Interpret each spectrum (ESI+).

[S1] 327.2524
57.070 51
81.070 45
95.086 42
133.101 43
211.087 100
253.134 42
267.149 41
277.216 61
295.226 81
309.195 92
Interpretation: Likely formula C19H34O4 ([M+H]+, ion C19H35O4+). Confidence 0.91. RT = 4.5 min.
Assigned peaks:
57.070 C4H9+
81.070 C6H9+
95.086 C7H11+
277.216 C18H29O2+ (CH6O2 lost)
295.226 C18H31O3+ (CH4O lost)

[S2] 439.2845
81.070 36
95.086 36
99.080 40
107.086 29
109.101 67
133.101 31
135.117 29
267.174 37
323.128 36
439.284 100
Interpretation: Tentative composition C28H39O4+. Confidence 0.83. RT = 4.5 min.
Assigned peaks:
81.070 C6H9+
95.086 C7H11+
99.080 C6H11O+
107.086 C8H11+
109.101 C8H13+
135.117 C10H15+
267.174 C19H23O+ (C9H16O3 lost)
439.284 C28H39O4+ (precursor)

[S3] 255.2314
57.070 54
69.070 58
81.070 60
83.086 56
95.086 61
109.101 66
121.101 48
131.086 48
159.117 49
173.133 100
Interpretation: Composition C16H31O2+; not identified further. Confidence 1.00. RT = 4.5 min.
Assigned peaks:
57.070 C4H9+ (C12H22O2 lost)
69.070 C5H9+ (C11H22O2 lost)
81.070 C6H9+ (C10H22O2 lost)
83.086 C6H11+ (C10H20O2 lost)
95.086 C7H11+ (C9H20O2 lost)
109.101 C8H13+ (C8H18O2 lost)

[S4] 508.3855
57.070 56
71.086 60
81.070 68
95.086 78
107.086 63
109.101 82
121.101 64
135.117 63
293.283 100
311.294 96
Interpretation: Small ions: 135.117 C10H15+, 109.101 C8H13+, 107.086 C8H11+, 95.086 C7H11+, 81.070 C6H9+, 71.086 C5H11+, 57.070 C4H9+. Formula candidates: C26H54NO8+ (93% of fragment height). RT = 4.5 min

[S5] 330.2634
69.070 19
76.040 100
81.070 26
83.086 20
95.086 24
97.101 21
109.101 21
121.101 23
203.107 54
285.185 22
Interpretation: [M+H]+ of C18H35NO4; probably 3-hydroxyhexadecanoyl glycine, CCCCCCCCCCCCCC(O)CC(=O)NCC(=O)O or a near isomer. Likely class: Carboxylic acids and derivatives. Confidence 0.78. RT = 4.5 min.
Chance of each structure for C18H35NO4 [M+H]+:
3-hydroxyhexadecanoyl glycine, CCCCCCCCCCCCCC(O)CC(=O)NCC(=O)O 78%
something else 22%
Assigned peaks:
69.070 C5H9+
76.040 C2H6NO2+
81.070 C6H9+
83.086 C6H11+
95.086 C7H11+
97.101 C7H13+
109.101 C8H13+

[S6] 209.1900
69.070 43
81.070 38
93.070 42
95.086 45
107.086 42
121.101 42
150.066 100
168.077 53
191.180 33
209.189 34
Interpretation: Likely formula C14H24O ([M+H]+, ion C14H25O+). Confidence 0.84. RT = 4.5 min.
Assigned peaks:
69.070 C5H9+ (C9H16O lost)
81.070 C6H9+ (C8H16O lost)
93.070 C7H9+ (C7H16O lost)
95.086 C7H11+ (C7H14O lost)
107.086 C8H11+ (C6H14O lost)
191.180 C14H23+ (H2O lost)
209.189 C14H25O+ (precursor)

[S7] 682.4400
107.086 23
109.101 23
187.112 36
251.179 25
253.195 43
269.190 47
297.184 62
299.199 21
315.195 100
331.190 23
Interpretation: Small ions: 109.101 C8H13+, 107.086 C8H11+. Formula candidates: C33H64NO13+ (100% of fragment height). RT = 4.5 min

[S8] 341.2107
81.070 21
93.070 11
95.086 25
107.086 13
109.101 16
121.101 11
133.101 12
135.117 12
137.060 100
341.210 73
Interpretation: Tentative composition C22H29O3+. A better scan would help confirm this. Confidence 0.82. RT = 4.5 min.
Assigned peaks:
81.070 C6H9+
93.070 C7H9+
95.086 C7H11+
107.086 C8H11+
109.101 C8H13+
135.117 C10H15+
137.060 C8H9O2+
341.210 C22H29O3+ (precursor)

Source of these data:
Source given for the study: environmental samples
MS platform: Q Exactive
Preparation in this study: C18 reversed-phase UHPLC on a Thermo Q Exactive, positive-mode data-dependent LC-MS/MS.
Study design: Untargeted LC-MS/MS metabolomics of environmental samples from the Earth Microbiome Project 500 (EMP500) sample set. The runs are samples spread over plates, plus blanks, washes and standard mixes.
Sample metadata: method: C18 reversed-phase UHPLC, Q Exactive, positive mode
Study: EMP 500 Metabolomics
Tags: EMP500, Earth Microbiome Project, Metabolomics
